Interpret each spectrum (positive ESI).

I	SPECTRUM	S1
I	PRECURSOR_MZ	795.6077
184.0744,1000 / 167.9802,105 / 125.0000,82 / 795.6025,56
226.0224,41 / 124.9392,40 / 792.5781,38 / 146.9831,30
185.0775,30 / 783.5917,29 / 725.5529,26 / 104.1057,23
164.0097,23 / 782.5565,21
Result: Tentatively the lipid PC O-38:5 (C46H84NO7P, [M+H]+). The selected precursor is its M+1 isotope peak. Confidence 0.60. Retention time: 13.9 min.

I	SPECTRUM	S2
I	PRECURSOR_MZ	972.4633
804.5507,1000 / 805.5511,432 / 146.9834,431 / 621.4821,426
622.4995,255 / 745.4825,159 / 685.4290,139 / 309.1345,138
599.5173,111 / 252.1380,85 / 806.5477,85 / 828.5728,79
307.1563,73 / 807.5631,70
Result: Not annotated. Retention time: 14.3 min.

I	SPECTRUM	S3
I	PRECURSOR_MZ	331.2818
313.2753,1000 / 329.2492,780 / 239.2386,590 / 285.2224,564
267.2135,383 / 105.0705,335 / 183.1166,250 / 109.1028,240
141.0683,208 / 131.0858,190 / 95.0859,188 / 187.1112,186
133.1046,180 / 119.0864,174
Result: Fragments with one fitting formula: 131.0858 C10H11+, 119.0864 C9H11+, 109.1028 C8H13+, 105.0705 C8H9+, 95.0859 C7H11+. Retention time: 9.4 min.

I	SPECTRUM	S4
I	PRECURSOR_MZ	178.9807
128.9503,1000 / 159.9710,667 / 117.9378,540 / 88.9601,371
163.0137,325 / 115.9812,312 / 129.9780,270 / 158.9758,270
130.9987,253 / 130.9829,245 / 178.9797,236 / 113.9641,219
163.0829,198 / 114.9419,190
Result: Neutral losses: HF to 158.9758. Retention time: 15.0 min.

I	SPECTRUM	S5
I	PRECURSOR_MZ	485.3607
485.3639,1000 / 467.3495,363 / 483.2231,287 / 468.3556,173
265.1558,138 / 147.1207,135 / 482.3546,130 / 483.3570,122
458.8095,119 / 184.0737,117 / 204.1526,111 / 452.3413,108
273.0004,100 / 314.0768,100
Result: Neutral losses: H2O to 467.3495. Retention time: 12.7 min.

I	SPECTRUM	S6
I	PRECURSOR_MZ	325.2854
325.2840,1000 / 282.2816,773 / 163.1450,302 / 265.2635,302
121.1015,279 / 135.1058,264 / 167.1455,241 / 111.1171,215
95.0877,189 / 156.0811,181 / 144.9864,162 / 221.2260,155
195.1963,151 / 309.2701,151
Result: Ion formula probably C19H37N2O2+. Retention time: 9.7 min.

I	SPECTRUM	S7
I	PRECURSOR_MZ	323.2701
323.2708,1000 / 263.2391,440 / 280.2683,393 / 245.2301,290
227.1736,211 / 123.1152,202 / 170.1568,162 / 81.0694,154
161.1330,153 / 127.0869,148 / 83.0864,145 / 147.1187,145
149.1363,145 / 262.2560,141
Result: Ion formula probably C19H35N2O2+. Retention time: 9.0 min.

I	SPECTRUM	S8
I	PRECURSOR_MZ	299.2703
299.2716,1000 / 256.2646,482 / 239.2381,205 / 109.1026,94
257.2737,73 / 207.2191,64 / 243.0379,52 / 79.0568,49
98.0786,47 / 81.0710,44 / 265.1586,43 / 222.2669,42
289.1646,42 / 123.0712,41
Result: C17H35N2O2+; most likely C17H34N2O2 as [M+H]+. No structure assigned. Confidence 0.72. Retention time: 9.5 min.
Possible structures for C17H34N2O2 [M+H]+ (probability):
- N-carbamoylhexadecanamide, CCCCCCCCCCCCCCCC(=O)NC(N)=O (33%)
- something else (67%)
Peaks:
- 81.0710 C6H9+
- 109.1026 C8H13+
- 239.2381 C16H31O+
- 256.2646 C16H34NO+
- 299.2716 precursor

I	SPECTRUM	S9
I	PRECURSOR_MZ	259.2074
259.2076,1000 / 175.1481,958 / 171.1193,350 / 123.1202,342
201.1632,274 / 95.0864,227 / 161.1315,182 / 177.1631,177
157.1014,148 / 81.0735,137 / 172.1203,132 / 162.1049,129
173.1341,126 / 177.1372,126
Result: Ion formula probably C18H27O+. Retention time: 9.1 min.

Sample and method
Source: Homo sapiens
Mass spectrometer: maXis 4G
Preparation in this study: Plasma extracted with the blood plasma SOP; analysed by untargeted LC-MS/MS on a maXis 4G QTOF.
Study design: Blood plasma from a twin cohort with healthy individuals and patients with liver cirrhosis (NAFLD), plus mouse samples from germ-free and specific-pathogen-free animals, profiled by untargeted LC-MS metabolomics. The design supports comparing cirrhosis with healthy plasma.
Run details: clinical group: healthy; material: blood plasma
Study: Nobel twin study blood plasma
Tags: blood, serum, twins, NAFLD, Cirrhosis
